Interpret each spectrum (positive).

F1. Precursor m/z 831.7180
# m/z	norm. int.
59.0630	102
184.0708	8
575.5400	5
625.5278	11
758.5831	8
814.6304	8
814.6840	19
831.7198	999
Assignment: Tentative composition C51H95N2O6+. This ion alone may not settle the call. RT 576 s.

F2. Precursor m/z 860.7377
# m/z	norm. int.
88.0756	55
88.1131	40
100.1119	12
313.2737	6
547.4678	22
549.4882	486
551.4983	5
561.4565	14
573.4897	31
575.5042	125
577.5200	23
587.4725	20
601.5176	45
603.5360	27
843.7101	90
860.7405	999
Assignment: Tentative composition C53H98NO7+. RT 576 s.
Assigned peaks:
  860.7405 C53H98NO7+ (precursor)
  843.7101 C53H95O7+ loss of NH3
  603.5360 C39H71O4+
  601.5176 C39H69O4+
  577.5200 C37H69O4+
  575.5042 C37H67O4+
  573.4897 C37H65O4+
  549.4882 C35H65O4+

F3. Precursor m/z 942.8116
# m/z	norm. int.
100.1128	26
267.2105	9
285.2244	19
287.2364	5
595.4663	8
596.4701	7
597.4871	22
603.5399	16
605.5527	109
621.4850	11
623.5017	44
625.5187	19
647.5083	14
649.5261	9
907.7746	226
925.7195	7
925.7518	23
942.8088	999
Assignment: Tentative composition C59H108NO7+. Estimated probability 0.54. RT 577 s.
Assigned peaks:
  942.8088 C59H108NO7+ (precursor)
  907.7746 C59H103O6+ loss of H2O + NH3
  625.5187 C41H69O4+
  605.5527 C39H73O4+
  597.4871 C39H65O4+
  267.2105 C20H27+

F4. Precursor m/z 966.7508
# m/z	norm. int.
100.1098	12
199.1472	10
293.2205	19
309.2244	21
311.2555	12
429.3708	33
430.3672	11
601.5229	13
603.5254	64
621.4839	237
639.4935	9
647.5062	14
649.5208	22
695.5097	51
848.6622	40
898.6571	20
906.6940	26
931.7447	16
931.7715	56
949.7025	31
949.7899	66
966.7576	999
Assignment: Composition C63H100NO6+; not identified further. RT 583 s.

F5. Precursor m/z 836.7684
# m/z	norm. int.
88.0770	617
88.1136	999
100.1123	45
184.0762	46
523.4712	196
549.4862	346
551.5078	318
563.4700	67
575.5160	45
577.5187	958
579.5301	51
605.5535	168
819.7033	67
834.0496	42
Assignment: Tentative composition C52H102NO6+. A better scan would help confirm this. RT 587 s.

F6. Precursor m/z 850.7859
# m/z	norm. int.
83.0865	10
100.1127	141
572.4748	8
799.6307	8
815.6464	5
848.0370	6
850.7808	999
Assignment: Low-mass fragments fit 100.1127 C6H14N+, 83.0865 C6H11+. RT 599 s.

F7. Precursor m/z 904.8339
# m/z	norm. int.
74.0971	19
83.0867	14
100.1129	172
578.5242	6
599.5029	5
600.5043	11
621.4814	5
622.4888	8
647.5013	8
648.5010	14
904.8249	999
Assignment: Low-mass fragments fit 100.1129 C6H14N+, 74.0971 C4H12N+. RT 617 s.

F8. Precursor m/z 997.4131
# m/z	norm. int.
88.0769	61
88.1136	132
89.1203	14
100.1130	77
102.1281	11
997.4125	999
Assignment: Low-mass fragments fit 102.1281 C6H16N+, 100.1130 C6H14N+. RT 626 s.

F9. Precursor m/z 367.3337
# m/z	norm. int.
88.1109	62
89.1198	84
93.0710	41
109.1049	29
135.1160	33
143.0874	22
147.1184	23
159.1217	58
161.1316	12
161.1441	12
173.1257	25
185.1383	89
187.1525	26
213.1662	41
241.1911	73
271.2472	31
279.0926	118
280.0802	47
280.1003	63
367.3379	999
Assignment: Tentative composition C27H43+. A better scan would help confirm this. RT 629 s.

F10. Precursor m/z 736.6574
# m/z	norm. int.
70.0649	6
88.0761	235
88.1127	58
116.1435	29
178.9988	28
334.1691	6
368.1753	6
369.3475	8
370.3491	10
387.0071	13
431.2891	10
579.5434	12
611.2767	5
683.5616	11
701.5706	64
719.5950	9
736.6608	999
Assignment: Low-mass fragments fit 116.1435 C7H18N+, 88.1127 C5H14N+, 88.0761 C4H10NO+. RT 640 s.

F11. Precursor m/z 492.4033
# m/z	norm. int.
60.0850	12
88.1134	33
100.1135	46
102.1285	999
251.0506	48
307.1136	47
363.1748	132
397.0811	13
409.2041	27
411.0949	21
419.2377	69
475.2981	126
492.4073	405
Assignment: Low-mass fragments fit 102.1285 C6H16N+. Tentative formulas, best first: C30H54NO4+ (36% of fragment height). RT 660 s.

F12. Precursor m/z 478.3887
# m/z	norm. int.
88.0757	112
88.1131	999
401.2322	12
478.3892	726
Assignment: Tentative composition C29H52NO4+. Class: Steroids and steroid derivatives. Estimated probability 0.53. RT 662 s.
Assigned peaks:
  478.3892 C29H52NO4+ (precursor)
  88.1131 C5H14N+
  88.0757 C4H10NO+

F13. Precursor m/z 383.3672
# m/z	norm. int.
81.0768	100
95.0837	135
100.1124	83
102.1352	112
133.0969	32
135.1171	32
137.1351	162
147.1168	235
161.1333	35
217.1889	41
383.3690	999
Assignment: Tentative composition C28H47+. RT 665 s.

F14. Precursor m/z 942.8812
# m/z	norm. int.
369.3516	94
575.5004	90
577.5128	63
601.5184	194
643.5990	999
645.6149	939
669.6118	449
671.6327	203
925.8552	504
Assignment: Tentative composition C61H114NO5+. What was isolated is the M+2 isotope of that ion. RT 671 s.

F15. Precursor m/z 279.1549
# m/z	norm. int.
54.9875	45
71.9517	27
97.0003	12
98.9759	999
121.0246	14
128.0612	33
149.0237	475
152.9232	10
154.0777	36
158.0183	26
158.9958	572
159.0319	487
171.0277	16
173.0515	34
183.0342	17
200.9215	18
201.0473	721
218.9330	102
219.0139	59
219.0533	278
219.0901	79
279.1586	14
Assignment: Reads as calcium adduct ion (CaC10H27N2O4+). Estimated probability 0.73. RT 673 s.

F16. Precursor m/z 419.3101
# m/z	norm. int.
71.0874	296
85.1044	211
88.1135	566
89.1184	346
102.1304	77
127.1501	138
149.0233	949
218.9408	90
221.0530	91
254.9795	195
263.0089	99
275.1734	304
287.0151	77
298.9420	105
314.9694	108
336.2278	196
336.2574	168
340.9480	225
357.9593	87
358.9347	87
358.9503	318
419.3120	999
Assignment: Tentative composition C24H44NaO4+. A better scan would help confirm this. RT 680 s.

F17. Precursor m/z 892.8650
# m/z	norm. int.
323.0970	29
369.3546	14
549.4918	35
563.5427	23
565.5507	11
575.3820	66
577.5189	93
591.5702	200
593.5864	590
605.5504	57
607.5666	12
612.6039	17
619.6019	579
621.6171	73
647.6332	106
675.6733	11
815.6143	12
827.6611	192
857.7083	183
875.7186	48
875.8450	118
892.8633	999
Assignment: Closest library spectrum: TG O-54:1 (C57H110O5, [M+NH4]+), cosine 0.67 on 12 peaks; too weak to name it. RT 684 s.

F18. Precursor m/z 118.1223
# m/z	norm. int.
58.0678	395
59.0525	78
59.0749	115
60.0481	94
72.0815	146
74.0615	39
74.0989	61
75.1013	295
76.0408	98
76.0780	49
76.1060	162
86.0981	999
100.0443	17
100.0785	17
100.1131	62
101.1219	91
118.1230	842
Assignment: Tentative composition C6H16NO+. This spectrum alone may not be enough to confirm it. RT 747 s.

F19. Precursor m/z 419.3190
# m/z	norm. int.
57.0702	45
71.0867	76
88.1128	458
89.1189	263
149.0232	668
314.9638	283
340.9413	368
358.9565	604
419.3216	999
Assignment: Low-mass fragments fit 88.1128 C5H14N+, 57.0702 C4H9+. RT 775 s.

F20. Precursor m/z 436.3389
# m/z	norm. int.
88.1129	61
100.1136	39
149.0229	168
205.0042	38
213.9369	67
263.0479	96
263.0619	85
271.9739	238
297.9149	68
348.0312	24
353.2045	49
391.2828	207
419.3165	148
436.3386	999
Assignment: Mass differences fit C2H7N to 391.2828. Low-mass fragments fit 88.1129 C5H14N+. RT 807 s.

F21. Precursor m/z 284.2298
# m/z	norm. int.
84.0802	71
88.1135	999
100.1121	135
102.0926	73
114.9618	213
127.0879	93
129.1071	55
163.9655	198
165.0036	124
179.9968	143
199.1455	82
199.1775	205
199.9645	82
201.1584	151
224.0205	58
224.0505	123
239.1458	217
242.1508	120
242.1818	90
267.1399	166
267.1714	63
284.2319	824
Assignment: Low-mass fragments fit 100.1121 C6H14N+, 84.0802 C5H10N+. RT 831 s.

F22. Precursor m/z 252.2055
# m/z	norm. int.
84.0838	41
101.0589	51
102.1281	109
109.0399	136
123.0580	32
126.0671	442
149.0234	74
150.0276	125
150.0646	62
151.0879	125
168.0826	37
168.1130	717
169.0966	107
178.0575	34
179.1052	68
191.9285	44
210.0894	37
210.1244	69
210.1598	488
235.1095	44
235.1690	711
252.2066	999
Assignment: Mass differences fit C3H6 to 210.1598. Low-mass fragments fit 168.1130 C8H14N3O+, 109.0399 C5H5N2O+, 102.1281 C6H16N+. Tentative formulas, best first: C14H26N3O+ (58% of fragment height). RT 839 s.

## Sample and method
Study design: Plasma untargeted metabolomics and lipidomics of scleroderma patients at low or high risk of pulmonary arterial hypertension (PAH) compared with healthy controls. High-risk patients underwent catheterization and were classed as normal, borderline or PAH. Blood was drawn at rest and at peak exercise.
Sample: method: reversed-phase LC-MS, positive mode, QTOF; run type: pooled QC
Study: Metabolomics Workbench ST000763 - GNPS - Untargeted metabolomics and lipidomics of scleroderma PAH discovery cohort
